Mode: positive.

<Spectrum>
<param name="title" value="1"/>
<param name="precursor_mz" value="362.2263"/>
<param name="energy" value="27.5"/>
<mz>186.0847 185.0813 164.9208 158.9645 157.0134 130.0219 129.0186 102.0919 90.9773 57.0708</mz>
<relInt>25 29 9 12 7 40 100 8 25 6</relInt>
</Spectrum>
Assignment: Likely Tributyl citrate, CCCCOC(=O)CC(O)(CC(=O)OCCCC)C(=O)OCCCC (C18H32O7, [M+H]+). What was isolated is the M+1 isotope of that ion. RT 361 s.

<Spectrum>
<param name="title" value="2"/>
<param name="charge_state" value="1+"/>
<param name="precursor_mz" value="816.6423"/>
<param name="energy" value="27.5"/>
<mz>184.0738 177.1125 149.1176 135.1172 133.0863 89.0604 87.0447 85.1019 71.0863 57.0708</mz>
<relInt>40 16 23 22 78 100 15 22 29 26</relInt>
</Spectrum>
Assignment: Fragments with one fitting formula: 149.1176 C7H17O3+, 135.1172 C10H15+, 133.0863 C6H13O3+, 89.0604 C4H9O2+, 87.0447 C4H7O2+. Possible markers: 133.0863 (polyethylene glycol unit), 89.0604 (polyethylene glycol unit). No confident formula. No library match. RT 362 s.

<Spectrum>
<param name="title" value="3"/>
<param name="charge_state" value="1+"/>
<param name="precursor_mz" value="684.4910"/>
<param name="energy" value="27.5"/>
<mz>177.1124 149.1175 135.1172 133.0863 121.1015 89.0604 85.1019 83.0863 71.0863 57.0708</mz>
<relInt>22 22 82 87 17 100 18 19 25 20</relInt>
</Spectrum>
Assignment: Best ion formula, uncertain: C34H70NO12+. RT 364 s.
Ranked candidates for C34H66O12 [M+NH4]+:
CC(C)CC(C)(C#CC(C)(CC(C)C)OCCOCCOCCOCCOCCO)OCCOCCOCCOCCOCCO: 0.35
something else: 0.65
Fragment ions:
57.0708 C4H9+
71.0863 C5H11+
83.0863 C6H11+
85.1019 C6H13+
89.0604 C4H9O2+
121.1015 C9H13+
133.0863 C6H13O3+
135.1172 C10H15+
149.1175 C7H17O3+
177.1124 C8H17O4+

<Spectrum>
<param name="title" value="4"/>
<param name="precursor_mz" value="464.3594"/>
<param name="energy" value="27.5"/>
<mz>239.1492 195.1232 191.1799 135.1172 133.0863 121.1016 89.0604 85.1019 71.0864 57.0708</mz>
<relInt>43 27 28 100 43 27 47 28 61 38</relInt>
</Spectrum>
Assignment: Best ion formula, uncertain: C24H50NO7+. This spectrum alone may not be enough to confirm it. The spectrum may be mixed. RT 361 s.
Ranked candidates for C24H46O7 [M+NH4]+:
Tetraethylene glycol di(2-ethylhexanoate), CCCCC(CC)C(=O)OCCOCCOCCOCCOC(=O)C(CC)CCCC: 0.48
2-[2-[2-(2-octanoyloxyethoxy)ethoxy]ethoxy]ethyl octanoate, CCCCCCCC(=O)OCCOCCOCCOCCOC(=O)CCCCCCC: 0.03
something else: 0.49
Fragment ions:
57.0708 C4H9+
71.0864 C5H11+
85.1019 C6H13+
121.1016 C9H13+
135.1172 C10H15+
191.1799 C14H23+
195.1232 C8H19O5+
239.1492 C10H23O6+

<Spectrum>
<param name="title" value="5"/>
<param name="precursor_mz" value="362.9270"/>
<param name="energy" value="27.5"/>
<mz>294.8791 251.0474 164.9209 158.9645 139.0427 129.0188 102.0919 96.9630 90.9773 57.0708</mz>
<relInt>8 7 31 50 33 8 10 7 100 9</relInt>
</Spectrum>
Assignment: Likely salt cluster ion: C5H5O10Na6+. The spectrum may be mixed. RT 363 s.

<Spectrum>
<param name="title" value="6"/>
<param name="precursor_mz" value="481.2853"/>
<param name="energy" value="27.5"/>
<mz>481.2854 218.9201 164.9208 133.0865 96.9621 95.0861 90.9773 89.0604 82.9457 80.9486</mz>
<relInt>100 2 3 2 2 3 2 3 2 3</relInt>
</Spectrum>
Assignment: Best ion formula, uncertain: C28H43NaO3P+. This ion alone may not settle the call. RT 363 s.

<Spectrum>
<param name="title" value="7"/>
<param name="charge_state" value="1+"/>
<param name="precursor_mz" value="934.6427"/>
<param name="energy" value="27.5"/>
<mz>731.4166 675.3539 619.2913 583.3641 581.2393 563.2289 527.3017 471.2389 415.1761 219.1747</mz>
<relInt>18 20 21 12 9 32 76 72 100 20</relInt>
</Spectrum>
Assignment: Tentatively CC(C)(C)c1cc(CCC(=O)OCC(CO)(COC(=O)CCc2cc(C(C)(C)C)c(O)c(C(C)(C)C)c2)COC(=O)CCc2cc(C(C)(C)C)c(O)c(C(C)(C)C)c2)cc(C(C)(C)C)c1O (C56H84O10, [M+NH4]+). RT 365 s.
Ranked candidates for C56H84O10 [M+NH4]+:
CC(C)(C)c1cc(CCC(=O)OCC(CO)(COC(=O)CCc2cc(C(C)(C)C)c(O)c(C(C)(C)C)c2)COC(=O)CCc2cc(C(C)(C)C)c(O)c(C(C)(C)C)c2)cc(C(C)(C)C)c1O: 0.70
something else: 0.30
Fragment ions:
219.1747 C15H23O+
415.1761 C23H27O7+
471.2389 C27H35O7+
527.3017 C31H43O7+
581.2393 C32H37O10+
583.3641 C35H51O7+

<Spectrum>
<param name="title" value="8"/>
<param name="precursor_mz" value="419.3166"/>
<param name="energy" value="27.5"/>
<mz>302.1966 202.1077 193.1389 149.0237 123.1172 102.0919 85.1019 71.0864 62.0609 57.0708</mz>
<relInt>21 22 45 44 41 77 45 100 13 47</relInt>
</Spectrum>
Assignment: C26H43O4+; most likely C26H42O4 as [M+H]+. No structure assigned. Likely class: Benzene and substituted derivatives. RT 362 s.
Ranked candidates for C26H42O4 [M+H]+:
Maxacalcitol, C=C1C(=CC=C2CCCC3(C)C2CCC3C(C)OCCC(C)(C)O)CC(O)CC1O: 0.36
Diisononyl phthalate, CC(C)CCCCCCOC(=O)c1ccccc1C(=O)OCCCCCCC(C)C: 0.09
bis(4,5,5-trimethylhexyl) benzene-1,2-dicarboxylate, CC(CCCOC(=O)c1ccccc1C(=O)OCCCC(C)C(C)(C)C)C(C)(C)C: 0.04
Octyl decyl phthalate, CCCCCCCCCCOC(=O)c1ccccc1C(=O)OCCCCCCCC: 0.04
something else: 0.47
Fragment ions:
57.0708 C4H9+
71.0864 C5H11+
85.1019 C6H13+
123.1172 C9H15+
149.0237 C8H5O3+

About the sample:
Species: Homo sapiens
Acquired on: Thermo Q Exactive Orbitrap
Preparation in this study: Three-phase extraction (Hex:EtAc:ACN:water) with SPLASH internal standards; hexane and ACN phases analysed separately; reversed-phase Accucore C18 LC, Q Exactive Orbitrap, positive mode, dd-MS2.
Clinical group: healthy
Material: adipose tissue
Extract: acetonitrile phase (polar lipids)
This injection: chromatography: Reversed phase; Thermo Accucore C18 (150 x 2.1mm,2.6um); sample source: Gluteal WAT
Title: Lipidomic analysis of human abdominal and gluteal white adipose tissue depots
